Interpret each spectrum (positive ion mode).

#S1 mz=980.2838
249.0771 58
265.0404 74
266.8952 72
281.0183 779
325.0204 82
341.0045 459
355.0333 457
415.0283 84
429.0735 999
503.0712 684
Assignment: Likely siloxane background ion. A better scan would help confirm this. Confidence 0.93. It comes off at 24.9 min.

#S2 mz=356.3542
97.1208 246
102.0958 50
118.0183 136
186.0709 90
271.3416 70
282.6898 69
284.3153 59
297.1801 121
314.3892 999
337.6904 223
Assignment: Best ion formula, uncertain: C22H46NO2+. Much of the strong signal is not assigned to this ion. It comes off at 24.9 min.

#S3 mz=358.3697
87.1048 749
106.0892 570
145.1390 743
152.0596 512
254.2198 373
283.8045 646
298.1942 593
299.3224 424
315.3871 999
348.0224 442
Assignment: Best ion formula, uncertain: C22H48NO2+. It comes off at 25.4 min.

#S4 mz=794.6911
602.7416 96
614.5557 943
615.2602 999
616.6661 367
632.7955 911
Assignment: The ion is C48H92NO7+. A better scan would help confirm this. Much of the strong signal is not assigned to this ion. It comes off at 24.6 min.

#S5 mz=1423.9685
95.0861 67 C7H11+
135.1176 42 C10H15+
237.2229 52 C16H29O+
256.9606 110 C3H8NaO8P2+
265.2546 54 C18H33O+
274.9712 999 C3H10NaO9P2+
547.4753 58
575.5073 914
603.5399 60
849.4726 77
Assignment: A weak lead: CL 68:4, C77H142O17P2, [M+Na]+. Confidence 0.53. It comes off at 25.0 min.

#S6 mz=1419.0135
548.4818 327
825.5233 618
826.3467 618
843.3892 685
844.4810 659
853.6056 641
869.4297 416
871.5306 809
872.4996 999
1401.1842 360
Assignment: Best ion formula, uncertain: C77H146NO17P2+. A better scan would help confirm this. Much of the strong signal is not assigned to this ion. It comes off at 25.0 min.

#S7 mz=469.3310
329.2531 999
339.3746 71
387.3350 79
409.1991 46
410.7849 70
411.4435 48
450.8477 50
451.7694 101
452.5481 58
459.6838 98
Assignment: Best ion formula, uncertain: C28H46NaO4+. A better scan would help confirm this. Much of the strong signal is not assigned to this ion. It comes off at 25.4 min.

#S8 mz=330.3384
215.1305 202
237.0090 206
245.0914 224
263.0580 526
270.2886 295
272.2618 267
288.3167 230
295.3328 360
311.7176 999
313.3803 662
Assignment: Best ion formula, uncertain: C20H44NO2+. Much of the strong signal is not assigned to this ion. It comes off at 25.2 min.

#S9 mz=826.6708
146.9827 518 C2H5NaO4P+
621.6218 527 C41H81O3+
643.6037 177 C41H80NaO3+
767.5972 999 C43H85NaO7P+
826.6740 134 C46H94NNaO7P+ precursor
Assignment: Ion C46H94NNaO7P+, likely [M+Na]+ of C46H94NO7P; structure open. Class: Glycerophospholipids. Confidence 0.78. It comes off at 25.0 min.

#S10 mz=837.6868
146.9828 145 C2H5NaO4P+
654.6204 999 C42H81NNaO2+
655.6235 79
778.6140 474 C44H86NNaO6P+
779.6164 41
837.6873 46 C47H95N2NaO6P+ precursor
Assignment: Likely the lipid SM 42:1;O2 (C47H95N2O6P, [M+Na]+). Confidence 0.83. It comes off at 24.4 min.

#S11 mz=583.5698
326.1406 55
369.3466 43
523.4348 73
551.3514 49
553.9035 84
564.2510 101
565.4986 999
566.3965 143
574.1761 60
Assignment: The ion is C37H75O4+. A better scan would help confirm this. Much of the strong signal is not assigned to this ion. It comes off at 25.3 min.

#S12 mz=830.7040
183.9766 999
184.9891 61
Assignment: Best ion formula, uncertain: C48H97NO7P+. A better scan would help confirm this. It comes off at 25.1 min.

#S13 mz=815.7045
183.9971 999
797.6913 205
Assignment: Best ion formula, uncertain: C47H96N2O6P+. A better scan would help confirm this. Much of the strong signal is not assigned to this ion. It comes off at 24.8 min.

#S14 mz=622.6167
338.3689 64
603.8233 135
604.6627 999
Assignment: Best ion formula, uncertain: C40H80NO3+. Much of the strong signal is not assigned to this ion. It comes off at 24.7 min.

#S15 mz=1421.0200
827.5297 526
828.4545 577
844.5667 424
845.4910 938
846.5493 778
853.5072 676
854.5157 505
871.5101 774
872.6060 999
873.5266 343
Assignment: Best ion formula, uncertain: C77H146NO17P2+. The selected precursor is its M+2 isotope peak. It comes off at 25.1 min.

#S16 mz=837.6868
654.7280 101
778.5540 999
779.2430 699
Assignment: The ion is C47H95N2NaO6P+. A better scan would help confirm this. Much of the strong signal is not assigned to this ion. It comes off at 24.5 min.

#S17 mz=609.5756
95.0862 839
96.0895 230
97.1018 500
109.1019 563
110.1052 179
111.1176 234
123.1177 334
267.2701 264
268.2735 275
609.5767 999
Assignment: By mass alone: 123.1177 C9H15+, 111.1176 C8H15+, 109.1019 C8H13+, 97.1018 C7H13+, 95.0862 C7H11+. Formula candidates: C41H73N2O+, score 0.22. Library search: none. It comes off at 25.2 min.

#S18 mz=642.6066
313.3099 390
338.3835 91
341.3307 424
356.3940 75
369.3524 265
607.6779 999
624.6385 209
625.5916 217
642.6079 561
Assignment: Best ion formula, uncertain: C39H80NO5+. A better scan would help confirm this. It comes off at 25.2 min.

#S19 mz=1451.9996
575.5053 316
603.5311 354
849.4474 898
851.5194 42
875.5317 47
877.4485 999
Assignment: Best ion formula, uncertain: C79H146NaO17P2+. A better scan would help confirm this. Much of the strong signal is not assigned to this ion. It comes off at 25.5 min.

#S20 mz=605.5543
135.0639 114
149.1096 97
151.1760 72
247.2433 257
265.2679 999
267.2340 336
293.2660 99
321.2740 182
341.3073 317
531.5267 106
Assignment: Best ion formula, uncertain: C39H73O4+. It comes off at 24.5 min.

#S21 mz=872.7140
184.0297 999 C8H9O3P+•
589.4707 56
615.5220 61
616.6127 44
872.7209 219 C50H99NO8P+ precursor
Assignment: Best ion formula, uncertain: C50H99NO8P+. A better scan would help confirm this. Confidence 0.85. It comes off at 25.4 min.

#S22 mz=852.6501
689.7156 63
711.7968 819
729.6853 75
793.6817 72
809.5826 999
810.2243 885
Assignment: The ion is C47H92NNaO8P+. A better scan would help confirm this. Much of the strong signal is not assigned to this ion. It comes off at 25.3 min.

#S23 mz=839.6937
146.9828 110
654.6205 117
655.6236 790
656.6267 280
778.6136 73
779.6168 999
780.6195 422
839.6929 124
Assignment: Best ion formula, uncertain: C47H95N2NaO6P+. The selected precursor is its M+2 isotope peak. It comes off at 24.5 min.

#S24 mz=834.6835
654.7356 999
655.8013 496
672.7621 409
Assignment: The ion is C48H93NNaO8+. This ion alone may not settle the call. It comes off at 24.6 min.

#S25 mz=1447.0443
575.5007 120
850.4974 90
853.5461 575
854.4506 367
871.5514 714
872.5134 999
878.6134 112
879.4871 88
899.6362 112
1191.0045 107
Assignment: Best ion formula, uncertain: C79H150NO17P2+. Much of the strong signal is not assigned to this ion. It comes off at 25.5 min.

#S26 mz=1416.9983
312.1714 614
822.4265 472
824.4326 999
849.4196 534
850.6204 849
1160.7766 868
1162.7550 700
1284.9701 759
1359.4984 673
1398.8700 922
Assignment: Best ion formula, uncertain: C77H144NO17P2+. It comes off at 24.7 min.

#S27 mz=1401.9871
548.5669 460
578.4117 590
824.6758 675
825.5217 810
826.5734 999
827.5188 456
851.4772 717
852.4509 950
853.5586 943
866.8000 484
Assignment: Best ion formula, uncertain: C77H143O17P2+. This ion alone may not settle the call. Much of the strong signal is not assigned to this ion. It comes off at 25.1 min.

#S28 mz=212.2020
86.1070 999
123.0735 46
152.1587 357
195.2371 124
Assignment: Best ion formula, uncertain: C13H26NO+. Much of the strong signal is not assigned to this ion. It comes off at 24.8 min.

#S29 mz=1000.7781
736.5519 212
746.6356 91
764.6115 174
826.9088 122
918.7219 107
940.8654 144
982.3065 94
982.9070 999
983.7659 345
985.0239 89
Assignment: Best ion formula, uncertain: C60H107NO8P+. A better scan would help confirm this. It comes off at 25.0 min.

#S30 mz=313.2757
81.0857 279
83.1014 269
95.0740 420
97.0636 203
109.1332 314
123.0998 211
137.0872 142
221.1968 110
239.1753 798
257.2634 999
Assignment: The ion is C19H37O3+. A better scan would help confirm this. Much of the strong signal is not assigned to this ion. It comes off at 25.3 min.

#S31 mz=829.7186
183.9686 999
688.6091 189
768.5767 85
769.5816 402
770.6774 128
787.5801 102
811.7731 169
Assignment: Best ion formula, uncertain: C48H98N2O6P+. A better scan would help confirm this. It comes off at 25.0 min.

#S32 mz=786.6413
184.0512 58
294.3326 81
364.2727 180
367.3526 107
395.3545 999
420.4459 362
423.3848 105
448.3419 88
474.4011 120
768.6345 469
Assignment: The ion is C45H89NO7P+. It comes off at 24.9 min.

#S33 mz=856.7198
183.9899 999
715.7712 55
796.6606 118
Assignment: Best ion formula, uncertain: C50H99NO7P+. A better scan would help confirm this. Much of the strong signal is not assigned to this ion. It comes off at 24.9 min.

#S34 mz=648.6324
177.0146 59
250.2577 102
262.2548 999 C18H32N+
264.2699 65 C18H34N+
274.9591 58
280.2646 280 C18H34NO+
324.0288 84
338.3450 73
367.7378 55
612.0681 63
Assignment: Ion C42H82NO3+, likely [M+H]+ of C42H81NO3; structure open. A better scan would help confirm this. Confidence 0.93. It comes off at 24.8 min.

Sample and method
Source: Homo sapiens
Acquired on: LTQ Orbitrap Velos
Study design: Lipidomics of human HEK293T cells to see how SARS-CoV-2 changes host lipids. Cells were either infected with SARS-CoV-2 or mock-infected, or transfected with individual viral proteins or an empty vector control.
Material: cells
Treatment: viral protein NSP12 plasmid
Time: 48 h
Strain: HEK293T
Dataset: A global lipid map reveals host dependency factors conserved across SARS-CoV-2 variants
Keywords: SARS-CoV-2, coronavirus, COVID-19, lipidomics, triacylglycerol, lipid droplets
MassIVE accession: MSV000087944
